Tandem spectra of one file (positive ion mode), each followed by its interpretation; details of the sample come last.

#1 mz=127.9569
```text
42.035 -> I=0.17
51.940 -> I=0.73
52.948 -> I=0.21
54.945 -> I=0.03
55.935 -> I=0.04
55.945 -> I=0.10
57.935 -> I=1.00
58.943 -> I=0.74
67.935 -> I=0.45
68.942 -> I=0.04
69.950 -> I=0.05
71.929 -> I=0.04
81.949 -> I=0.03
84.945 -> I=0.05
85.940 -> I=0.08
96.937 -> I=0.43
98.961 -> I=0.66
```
Reads as inorganic or metal-containing ion. Estimated probability 0.80.

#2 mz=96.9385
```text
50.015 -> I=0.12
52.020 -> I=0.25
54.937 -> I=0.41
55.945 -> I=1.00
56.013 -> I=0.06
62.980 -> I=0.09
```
Reads as inorganic or metal-containing ion. Estimated probability 0.80.

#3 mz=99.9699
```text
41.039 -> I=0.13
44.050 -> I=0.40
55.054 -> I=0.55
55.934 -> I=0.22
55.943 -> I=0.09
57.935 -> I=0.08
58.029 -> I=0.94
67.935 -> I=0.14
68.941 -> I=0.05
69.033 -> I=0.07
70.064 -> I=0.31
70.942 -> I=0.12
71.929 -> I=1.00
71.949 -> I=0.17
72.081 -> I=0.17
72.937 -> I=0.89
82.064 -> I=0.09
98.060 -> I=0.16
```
No annotation.

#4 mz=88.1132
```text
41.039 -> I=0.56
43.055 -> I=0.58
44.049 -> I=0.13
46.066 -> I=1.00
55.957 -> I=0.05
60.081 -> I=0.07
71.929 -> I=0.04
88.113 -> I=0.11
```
Likely formula C5H13N ([M+H]+, ion C5H14N+). Class: Organonitrogen compounds. Estimated probability 0.89.
Candidates for C5H13N [M+H]+, with the chance of each: N-ethylpropan-1-amine, CCCNCC, p=0.16; N,N-dimethylpropan-1-amine, CCCN(C)C, p=0.08; N-ethylpropan-2-amine, CCNC(C)C, p=0.04; methanidyl-methyl-propan-2-ylazanium, [CH2-][NH+](C)C(C)C, p=0.03; other, p=0.69
Peaks: m/z 88.113 C5H14N+ (precursor); m/z 60.081 C3H10N+ (loss of C2H4); m/z 46.066 C2H8N+ (loss of C3H6); m/z 44.049 C2H6N+ (loss of C3H8); m/z 43.055 C3H7+ (loss of C2H7N); m/z 41.039 C3H5+ (loss of C2H9N)

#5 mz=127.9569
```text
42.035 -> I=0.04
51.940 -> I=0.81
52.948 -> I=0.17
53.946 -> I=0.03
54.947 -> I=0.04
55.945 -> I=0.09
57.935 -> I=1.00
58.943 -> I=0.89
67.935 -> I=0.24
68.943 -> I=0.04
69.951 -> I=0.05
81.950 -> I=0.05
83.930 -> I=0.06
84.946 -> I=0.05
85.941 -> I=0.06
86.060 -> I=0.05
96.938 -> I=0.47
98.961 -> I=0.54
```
Reads as inorganic or metal-containing ion. Estimated probability 0.80.

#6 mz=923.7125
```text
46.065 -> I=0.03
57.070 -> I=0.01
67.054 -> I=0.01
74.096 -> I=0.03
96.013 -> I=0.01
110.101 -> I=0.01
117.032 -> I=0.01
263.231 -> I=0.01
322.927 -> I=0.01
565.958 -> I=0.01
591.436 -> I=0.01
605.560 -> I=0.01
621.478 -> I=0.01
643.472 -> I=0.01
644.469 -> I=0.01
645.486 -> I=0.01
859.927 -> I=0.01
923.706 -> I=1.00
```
The ion is C59H96NaO6+. Another ion of the same compound would help confirm this.

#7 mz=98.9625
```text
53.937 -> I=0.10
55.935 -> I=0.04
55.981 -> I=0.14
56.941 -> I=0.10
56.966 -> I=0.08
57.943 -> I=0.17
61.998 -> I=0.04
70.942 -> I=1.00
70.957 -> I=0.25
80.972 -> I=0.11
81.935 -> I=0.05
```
Reads as inorganic or metal-containing ion. Estimated probability 0.80.

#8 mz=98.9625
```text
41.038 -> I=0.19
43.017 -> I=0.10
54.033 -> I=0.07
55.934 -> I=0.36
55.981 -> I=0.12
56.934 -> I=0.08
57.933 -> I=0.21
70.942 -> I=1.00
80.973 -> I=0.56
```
Reads as inorganic or metal-containing ion. Estimated probability 0.80.

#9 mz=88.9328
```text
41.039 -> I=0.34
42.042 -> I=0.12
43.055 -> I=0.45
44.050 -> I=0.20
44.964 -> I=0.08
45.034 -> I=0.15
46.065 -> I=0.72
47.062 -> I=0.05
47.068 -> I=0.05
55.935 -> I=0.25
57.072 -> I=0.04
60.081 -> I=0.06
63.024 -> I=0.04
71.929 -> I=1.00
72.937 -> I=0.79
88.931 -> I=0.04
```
Probably not a sample metabolite as such: iron adduct ion, FeHO2+. Estimated probability 0.97.

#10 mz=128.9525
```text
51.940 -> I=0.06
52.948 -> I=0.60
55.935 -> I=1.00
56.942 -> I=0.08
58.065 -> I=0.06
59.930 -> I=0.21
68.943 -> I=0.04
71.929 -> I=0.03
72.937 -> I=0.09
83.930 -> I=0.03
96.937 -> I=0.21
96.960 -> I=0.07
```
Reads as inorganic or metal-containing ion. Estimated probability 0.80.

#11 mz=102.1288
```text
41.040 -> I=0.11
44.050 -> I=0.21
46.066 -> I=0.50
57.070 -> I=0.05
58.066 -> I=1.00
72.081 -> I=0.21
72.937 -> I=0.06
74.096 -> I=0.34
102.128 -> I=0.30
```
[M+H]+ of C6H15N, probably Triethylamine, CCN(CC)CC. Class: Organonitrogen compounds. Estimated probability 0.80.
Candidates for C6H15N [M+H]+, with the chance of each: Triethylamine, CCN(CC)CC, p=0.80; other, p=0.20
Peaks: m/z 102.128 C6H16N+ (precursor); m/z 74.096 C4H12N+ (loss of C2H4); m/z 72.081 C4H10N+ (loss of C2H6); m/z 58.066 C3H8N+ (loss of C3H8); m/z 57.070 C4H9+ (loss of C2H7N); m/z 46.066 C2H8N+ (loss of C4H8); m/z 44.050 C2H6N+ (loss of C4H10); m/z 41.040 C3H5+ (loss of C3H11N)

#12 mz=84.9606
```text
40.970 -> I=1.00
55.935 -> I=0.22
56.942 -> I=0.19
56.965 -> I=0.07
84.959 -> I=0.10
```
Reads as inorganic or metal-containing ion. Estimated probability 0.80.

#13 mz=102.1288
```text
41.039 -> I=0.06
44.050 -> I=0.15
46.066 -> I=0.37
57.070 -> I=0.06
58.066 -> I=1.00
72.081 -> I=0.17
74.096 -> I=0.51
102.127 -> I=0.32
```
[M+H]+ of C6H15N, probably Triethylamine, CCN(CC)CC. Class: Organonitrogen compounds. Estimated probability 0.80.
Candidates for C6H15N [M+H]+, with the chance of each: Triethylamine, CCN(CC)CC, p=0.80; other, p=0.20
Peaks: m/z 102.127 C6H16N+ (precursor); m/z 74.096 C4H12N+ (loss of C2H4); m/z 72.081 C4H10N+ (loss of C2H6); m/z 58.066 C3H8N+ (loss of C3H8); m/z 57.070 C4H9+ (loss of C2H7N); m/z 46.066 C2H8N+ (loss of C4H8); m/z 44.050 C2H6N+ (loss of C4H10); m/z 41.039 C3H5+ (loss of C3H11N)

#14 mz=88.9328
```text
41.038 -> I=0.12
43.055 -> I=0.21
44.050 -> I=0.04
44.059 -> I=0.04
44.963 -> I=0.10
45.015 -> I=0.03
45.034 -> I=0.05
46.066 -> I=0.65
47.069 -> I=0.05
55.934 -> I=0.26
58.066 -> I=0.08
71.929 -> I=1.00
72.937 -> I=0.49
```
Probably not a sample metabolite as such: iron adduct ion, FeHO2+. Estimated probability 0.97.

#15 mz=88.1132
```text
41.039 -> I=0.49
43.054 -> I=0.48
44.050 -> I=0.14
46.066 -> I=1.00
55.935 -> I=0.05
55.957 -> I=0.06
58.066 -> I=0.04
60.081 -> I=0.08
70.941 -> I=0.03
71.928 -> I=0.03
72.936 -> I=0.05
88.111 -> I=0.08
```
Likely formula C5H13N ([M+H]+, ion C5H14N+). Class: Organonitrogen compounds. Estimated probability 0.89.
Candidates for C5H13N [M+H]+, with the chance of each: N-ethylpropan-1-amine, CCCNCC, p=0.16; N,N-dimethylpropan-1-amine, CCCN(C)C, p=0.08; N-ethylpropan-2-amine, CCNC(C)C, p=0.04; methanidyl-methyl-propan-2-ylazanium, [CH2-][NH+](C)C(C)C, p=0.03; other, p=0.69
Peaks: m/z 88.111 C5H14N+ (precursor); m/z 60.081 C3H10N+ (loss of C2H4); m/z 58.066 C3H8N+ (loss of C2H6); m/z 46.066 C2H8N+ (loss of C3H6); m/z 44.050 C2H6N+ (loss of C3H8); m/z 43.054 C3H7+ (loss of C2H7N); m/z 41.039 C3H5+ (loss of C2H9N)

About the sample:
Source: Homo sapiens
MS platform: 6545 Q-TOF LC/MS
Dose: 25 uL injection
Project: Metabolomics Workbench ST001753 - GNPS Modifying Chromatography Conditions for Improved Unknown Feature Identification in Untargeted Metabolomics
Keywords: GNPS
MassIVE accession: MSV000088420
